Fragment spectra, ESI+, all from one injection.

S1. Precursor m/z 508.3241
strong (>30%): 508.3237 [precursor]
medium (5-30%): 481.3116 [C25H46NaO7+ loss of HCN]
weak (<5%): 81.0696 [C6H9+] 309.1791 358.6599 146.8522 95.0855 [C7H11+] 67.0542 [C5H7+]
Annotation: Ion formula probably C26H47NNaO7+. CE 27.5.
Chance of each structure for C26H47NO7 [M+Na]+: [(2S,3S,4R)-2-acetamido-3,4-diacetyloxyoctadecyl] acetate, CCCCCCCCCCCCCCC(OC(C)=O)C(OC(C)=O)C(COC(C)=O)NC(C)=O, p=27% | something else, p=73%

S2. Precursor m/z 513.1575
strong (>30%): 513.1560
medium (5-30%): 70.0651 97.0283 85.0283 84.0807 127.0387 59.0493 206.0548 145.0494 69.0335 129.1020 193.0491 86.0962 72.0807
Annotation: Small ions: 145.0494 C6H9O4+, 129.1020 C6H13N2O+, 127.0387 C6H7O3+, 97.0283 C5H5O2+, 86.0962 C5H12N+, 85.0283 C4H5O2+, 84.0807 C5H10N+, 72.0807 C4H10N+, 70.0651 C4H8N+, 69.0335 C4H5O+, 59.0493 C3H7O+. Commonly read as 86.0962 (leucine or isoleucine immonium), 84.0807 (lysine or pipecolate immonium), 70.0651 (proline immonium), though other structures fit. Formula: undetermined. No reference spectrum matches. CE 27.5.

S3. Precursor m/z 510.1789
strong (>30%): 209.0805 [C11H13O4+] 91.0540 [C7H7+] 119.0489 [C8H7O+] 167.0700 [C9H11O3+] 149.0595 [C9H9O2+] 161.0595 [C10H9O2+] 70.0651 [C4H8N+] 205.0855 [C12H13O3+] 121.0645 [C8H9O+] 84.0806 [C5H10N+] 177.0544 [C10H9O3+] 151.0752 [C9H11O2+] 106.0412 [C7H6O+•] 86.0963 [C5H12N+]
Annotation: Ion formula probably C24H32NO9S+. CE 27.5.

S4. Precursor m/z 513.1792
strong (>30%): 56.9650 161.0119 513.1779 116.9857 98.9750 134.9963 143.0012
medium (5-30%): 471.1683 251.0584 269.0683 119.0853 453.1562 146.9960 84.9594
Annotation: Precursor loses C2H2O to 471.1683, C2H4O2 to 453.1562. Small ions: 119.0853 C9H11+. Formula: undetermined. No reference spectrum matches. CE 27.5.

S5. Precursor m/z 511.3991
strong (>30%): 256.2629 457.3664 [C30H49O3+ loss of 3 H2O] 81.0697 [C6H9+] 95.0854 [C7H11+] 67.0542 [C5H7+] 109.0648 [C7H9O+] 93.0697 [C7H9+] 79.0540 [C6H7+] 69.0698 [C5H9+]
medium (5-30%): 107.0853 [C8H11+] 55.0544 [C4H7+] 361.3098 [C24H41O2+ loss of C6H14O4] 121.1010 [C9H13+] 135.0804 [C9H11O+]
Annotation: Ion formula probably C30H55O6+. CE 27.5.

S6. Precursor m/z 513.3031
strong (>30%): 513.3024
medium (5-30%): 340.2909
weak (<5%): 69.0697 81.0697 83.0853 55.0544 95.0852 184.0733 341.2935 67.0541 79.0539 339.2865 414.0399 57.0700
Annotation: Small ions: 95.0852 C7H11+, 83.0853 C6H11+, 81.0697 C6H9+, 79.0539 C6H7+, 69.0697 C5H9+, 67.0541 C5H7+, 57.0700 C4H9+, 55.0544 C4H7+. Formula: undetermined. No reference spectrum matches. CE 27.5.

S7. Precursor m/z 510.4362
strong (>30%): 89.0595 57.0701 [C4H9+] 71.0855 [C5H11+] 493.4102 [C27H57O7+ loss of NH3] 133.0855
medium (5-30%): 85.1011 [C6H13+] 283.1735 [C12H27O7+] 177.1118 299.2942 69.0698 [C5H9+]
weak (<5%): 81.0695 [C6H9+] 97.1012 93.0693 73.0646
Annotation: [M+NH4]+ of C27H56O7; a weak lead is CCCCCCCCCCCCCCCOCCOCCOCCOCCOCCOCCO or something close to it. Class: Organooxygen compounds. CE 27.5.
Chance of each structure for C27H56O7 [M+NH4]+: CCCCCCCCCCCCCCCOCCOCCOCCOCCOCCOCCO, p=57% | something else, p=43%

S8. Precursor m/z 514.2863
strong (>30%): 70.0651 [C4H8N+]
medium (5-30%): 286.1754 [C13H24N3O4+] 86.0962 [C5H12N+] 155.0811 [C7H11N2O2+] 84.0806 [C5H10N+] 201.1227 [C9H17N2O3+] 127.0864 [C6H11N2O+]
weak (<5%): 72.0806 [C4H10N+] 84.0442 110.0712 129.1016 120.0802 85.0281 189.1239
Annotation: Ion formula probably C23H40N5O8+. CE 27.5.

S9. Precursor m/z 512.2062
strong (>30%): 365.1520 [C18H25N2O4S+ loss of C5H9NO4] 76.0214 [C2H6NS+] 163.1113 [C11H15O+] 84.0442 [C4H6NO+]
medium (5-30%): 512.2054 [precursor] 116.0162 [C4H6NOS+] 70.0650 [C4H8N+] 165.0365 [C9H9OS+] 162.0216 [C5H8NO3S+] 437.1731 [C21H29N2O6S+ loss of C2H5NO2] 86.0962 [C5H12N+] 110.0711 [C5H8N3+] 142.0320 [C6H8NOS+] 84.0806 [C5H10N+]
Annotation: Ion C23H34N3O8S+, likely [M+H]+ of C23H33N3O8S; structure open. Class: Carboxylic acids and derivatives. CE 27.5.

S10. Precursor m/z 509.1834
strong (>30%): 509.1829 [precursor] 377.1410 [C14H26NaO10+ loss of C5H8O4]
weak (<5%): 245.0623 [C8H14NaO7+] 245.1004 86.0962 378.1440 70.0650 84.0808
Annotation: Ion formula probably C19H34NaO14+. CE 27.5.

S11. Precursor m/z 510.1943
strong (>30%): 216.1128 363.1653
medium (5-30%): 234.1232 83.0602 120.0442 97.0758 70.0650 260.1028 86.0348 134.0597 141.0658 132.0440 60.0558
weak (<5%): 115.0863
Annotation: Small ions: 141.0658 C6H9N2O2+, 97.0758 C5H9N2+, 83.0602 C4H7N2+, 70.0650 C4H8N+. Formula: undetermined. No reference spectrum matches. CE 27.5.

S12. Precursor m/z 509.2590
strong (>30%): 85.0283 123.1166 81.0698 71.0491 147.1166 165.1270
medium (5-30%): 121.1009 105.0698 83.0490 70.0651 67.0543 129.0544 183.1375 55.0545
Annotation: Small ions: 165.1270 C11H17O+, 147.1166 C11H15+, 129.0544 C6H9O3+, 123.1166 C9H15+, 121.1009 C9H13+, 105.0698 C8H9+, 85.0283 C4H5O2+, 83.0490 C5H7O+, 81.0698 C6H9+, 71.0491 C4H7O+, 70.0651 C4H8N+, 67.0543 C5H7+, 55.0545 C4H7+. Commonly read as 70.0651 (proline immonium), though other structures fit. Formula: undetermined. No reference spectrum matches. CE 27.5.

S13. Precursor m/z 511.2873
strong (>30%): 86.0962 [C5H12N+] 110.0711 [C5H8N3+] 156.0765 [C6H10N3O2+]
medium (5-30%): 511.2873 [precursor] 70.0651 [C4H8N+] 84.0806 [C5H10N+] 167.0698 [C9H11O3+] 72.0807 [C4H10N+] 129.1019 [C6H13N2O+] 137.0593 [C8H9O2+] 84.0443 [C4H6NO+] 225.1223 [C11H17N2O3+]
weak (<5%): 120.0807 [C8H10N+] 83.0601 [C4H7N2+]
Annotation: Ion formula probably C23H39N6O7+. CE 27.5.

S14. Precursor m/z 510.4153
strong (>30%): 81.0698 [C6H9+] 457.3671 [C30H49O3+ loss of 2 H2O + NH3] 95.0853 [C7H11+] 93.0697 [C7H9+] 67.0543 [C5H7+] 79.0540 [C6H7+] 439.3572 [C30H47O2+ loss of H9NO3] 121.1009 [C9H13+] 107.0853 [C8H11+] 91.0540 [C7H7+] 55.0545 [C4H7+] 69.0699 [C5H9+] 123.0803 [C8H11O+] 105.0696 [C8H9+]
Annotation: Ion formula probably C30H56NO5+. This spectrum alone may not be enough to confirm it. CE 27.5.

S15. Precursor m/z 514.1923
strong (>30%): 167.0701 [C9H11O3+] 139.0388 [C7H7O3+]
medium (5-30%): 70.0651 86.0963 177.0541 [C10H9O3+] 335.1115 [C17H19O7+ loss of C6H13NO5] 84.0807 110.0711 72.0807 84.0443
weak (<5%): 137.0596 [C8H9O2+] 120.0806 129.1018 163.0385
Annotation: Ion formula probably C23H32NO12+. CE 27.5.

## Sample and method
Source given for the study: Manihot esculenta
Acquired on: Q Exactive
Title: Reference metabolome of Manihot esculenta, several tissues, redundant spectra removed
